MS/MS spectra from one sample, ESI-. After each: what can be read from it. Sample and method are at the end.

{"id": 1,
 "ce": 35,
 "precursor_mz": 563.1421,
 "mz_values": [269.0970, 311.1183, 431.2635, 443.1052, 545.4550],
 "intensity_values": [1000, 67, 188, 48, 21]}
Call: Likely formula C26H28O14 ([M-H]-, ion C26H27O14-). A better scan would help confirm this. Estimated probability 0.74. The spectrum may be mixed. tR 81.0 min.
Candidates for C26H28O14 [M-H]-, with the chance of each: Apiin, O=c1cc(-c2ccc(O)cc2)oc2cc(OC3OC(CO)C(O)C(O)C3OC3OCC(O)(CO)C3O)cc(O)c12 14%; O=c1cc(-c2ccc(OC3OC(CO)C(OC4OC(CO)C(O)C4O)C(O)C3O)cc2)oc2cc(O)cc(O)c12 4%; O=c1cc(-c2ccc(O)cc2)oc2cc(OC3OC(CO)C(O)C(O)C3OC3OCC(O)C(O)C3O)cc(O)c12 3%; something else 79%
Assigned peaks: 269.0970 = C20H13O-

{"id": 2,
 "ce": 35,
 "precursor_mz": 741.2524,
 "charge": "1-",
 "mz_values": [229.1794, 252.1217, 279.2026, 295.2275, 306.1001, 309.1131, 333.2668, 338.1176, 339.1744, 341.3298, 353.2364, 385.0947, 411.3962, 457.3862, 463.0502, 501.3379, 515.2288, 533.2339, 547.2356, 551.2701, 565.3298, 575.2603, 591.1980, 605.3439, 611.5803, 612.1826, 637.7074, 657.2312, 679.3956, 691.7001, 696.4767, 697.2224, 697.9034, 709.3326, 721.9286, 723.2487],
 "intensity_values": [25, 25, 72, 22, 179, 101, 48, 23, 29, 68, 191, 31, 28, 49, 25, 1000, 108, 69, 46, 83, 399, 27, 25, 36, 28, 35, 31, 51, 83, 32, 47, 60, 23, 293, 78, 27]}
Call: Ion formula probably C38H41N6O6S2-. A better scan would help confirm this. Much of the strong signal is not assigned to this ion. tR 81.2 min.

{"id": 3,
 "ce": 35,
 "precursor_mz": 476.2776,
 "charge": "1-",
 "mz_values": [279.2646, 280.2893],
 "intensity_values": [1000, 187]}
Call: Composition C23H43NO7P-; not identified further. A better scan would help confirm this. tR 78.8 min.

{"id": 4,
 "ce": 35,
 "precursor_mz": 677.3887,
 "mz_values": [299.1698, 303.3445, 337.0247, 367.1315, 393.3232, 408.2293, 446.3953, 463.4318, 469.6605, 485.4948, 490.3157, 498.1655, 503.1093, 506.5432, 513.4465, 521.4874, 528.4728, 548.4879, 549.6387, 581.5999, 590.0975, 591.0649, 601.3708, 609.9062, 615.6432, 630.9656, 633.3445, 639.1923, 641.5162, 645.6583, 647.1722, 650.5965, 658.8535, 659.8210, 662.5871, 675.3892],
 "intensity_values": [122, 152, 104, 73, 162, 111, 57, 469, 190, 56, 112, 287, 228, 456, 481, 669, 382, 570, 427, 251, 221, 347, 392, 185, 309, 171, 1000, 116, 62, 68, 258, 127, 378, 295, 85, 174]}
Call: Ion formula probably C37H57O11-. A better scan would help confirm this. Much of the strong signal is not assigned to this ion. The spectrum may be mixed. tR 80.2 min.

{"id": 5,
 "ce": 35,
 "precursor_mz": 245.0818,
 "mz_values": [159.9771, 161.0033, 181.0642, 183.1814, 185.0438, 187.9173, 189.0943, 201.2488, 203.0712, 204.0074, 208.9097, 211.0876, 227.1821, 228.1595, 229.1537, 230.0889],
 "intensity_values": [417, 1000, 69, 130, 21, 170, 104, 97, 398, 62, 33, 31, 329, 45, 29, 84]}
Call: Ion formula probably C14H13O4-. tR 82.1 min.

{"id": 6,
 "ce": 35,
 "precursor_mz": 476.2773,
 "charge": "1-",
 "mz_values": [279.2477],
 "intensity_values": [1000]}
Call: Composition C23H43NO7P-; not identified further. A better scan would help confirm this. tR 80.0 min.

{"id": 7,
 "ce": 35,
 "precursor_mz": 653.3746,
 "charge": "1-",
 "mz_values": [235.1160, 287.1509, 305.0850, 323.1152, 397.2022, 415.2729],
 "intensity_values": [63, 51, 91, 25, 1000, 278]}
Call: Ion formula probably C31H57O14-. A better scan would help confirm this. Much of the strong signal is not assigned to this ion. tR 78.9 min.

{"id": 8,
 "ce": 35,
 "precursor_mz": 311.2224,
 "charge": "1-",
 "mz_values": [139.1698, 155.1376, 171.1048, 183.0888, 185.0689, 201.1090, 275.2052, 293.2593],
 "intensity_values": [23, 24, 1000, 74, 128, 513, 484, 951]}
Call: Likely formula C18H32O4 ([M-H]-, ion C18H31O4-). Much of the strong signal is not assigned to this ion. tR 78.6 min.

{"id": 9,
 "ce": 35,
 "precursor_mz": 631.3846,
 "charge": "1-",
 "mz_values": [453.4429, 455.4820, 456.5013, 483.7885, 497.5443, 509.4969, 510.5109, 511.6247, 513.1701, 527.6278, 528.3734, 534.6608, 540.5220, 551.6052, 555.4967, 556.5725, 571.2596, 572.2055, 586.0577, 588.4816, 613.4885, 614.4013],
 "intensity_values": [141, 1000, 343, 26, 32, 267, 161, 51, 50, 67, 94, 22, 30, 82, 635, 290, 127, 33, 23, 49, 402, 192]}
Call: Ion formula probably C36H55O9-. This ion alone may not settle the call. Much of the strong signal is not assigned to this ion. tR 80.4 min.

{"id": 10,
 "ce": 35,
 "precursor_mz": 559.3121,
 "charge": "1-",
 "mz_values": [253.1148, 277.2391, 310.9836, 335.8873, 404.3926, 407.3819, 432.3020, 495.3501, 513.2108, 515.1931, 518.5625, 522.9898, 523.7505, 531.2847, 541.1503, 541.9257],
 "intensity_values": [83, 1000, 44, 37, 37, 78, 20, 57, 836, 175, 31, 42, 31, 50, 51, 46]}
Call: Ion formula probably C28H47O11-. A better scan would help confirm this. Much of the strong signal is not assigned to this ion. tR 81.5 min.

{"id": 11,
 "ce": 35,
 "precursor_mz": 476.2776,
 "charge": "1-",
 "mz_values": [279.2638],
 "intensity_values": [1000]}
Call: Composition C23H43NO7P-; not identified further. A better scan would help confirm this. tR 78.8 min.

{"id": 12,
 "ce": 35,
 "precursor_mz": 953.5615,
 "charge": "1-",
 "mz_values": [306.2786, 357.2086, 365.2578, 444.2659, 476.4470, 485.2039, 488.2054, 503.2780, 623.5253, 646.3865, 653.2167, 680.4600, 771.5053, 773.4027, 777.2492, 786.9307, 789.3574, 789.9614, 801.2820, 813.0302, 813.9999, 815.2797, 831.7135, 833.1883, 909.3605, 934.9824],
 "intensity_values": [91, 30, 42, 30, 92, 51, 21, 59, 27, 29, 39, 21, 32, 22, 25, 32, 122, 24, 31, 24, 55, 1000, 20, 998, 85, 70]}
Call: Ion formula probably C46H87N2O14P2-. This ion alone may not settle the call. Much of the strong signal is not assigned to this ion. tR 79.7 min.

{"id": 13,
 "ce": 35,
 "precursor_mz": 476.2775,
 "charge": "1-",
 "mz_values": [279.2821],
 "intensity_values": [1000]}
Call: Composition C23H43NO7P-; not identified further. A better scan would help confirm this. tR 78.8 min.

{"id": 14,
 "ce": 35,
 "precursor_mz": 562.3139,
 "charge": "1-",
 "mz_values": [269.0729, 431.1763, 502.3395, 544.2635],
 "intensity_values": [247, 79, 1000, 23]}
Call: Ranked ion formulas (unconfirmed): C27H49NO9P- (61% of fragment height). The first would be C27H50NO9P as [M-H]-. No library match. The spectrum may be mixed. tR 79.0 min.

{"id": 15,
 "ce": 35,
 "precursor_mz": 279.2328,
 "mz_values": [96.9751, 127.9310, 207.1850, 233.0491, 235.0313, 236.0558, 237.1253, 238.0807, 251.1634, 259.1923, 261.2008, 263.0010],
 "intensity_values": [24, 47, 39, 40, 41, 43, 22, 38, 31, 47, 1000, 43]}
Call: Ion formula probably C18H31O2-. Much of the strong signal is not assigned to this ion. tR 79.9 min.

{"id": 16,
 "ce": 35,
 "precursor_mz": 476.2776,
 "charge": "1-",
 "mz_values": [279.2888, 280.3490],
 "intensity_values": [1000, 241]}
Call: Composition C23H43NO7P-; not identified further. A better scan would help confirm this. tR 78.9 min.

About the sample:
Listed for the study as a whole: Petroselinum crispum, blank sample
Mass spectrometer: LTQ-FT (Thermo Fisher Scientific)
Run details: cultivar: Paramount; organism: Petroselinum crispum; treatment: cultivation shelf grown; tissue: root
Title: LC-MS analysis of parsley
Repository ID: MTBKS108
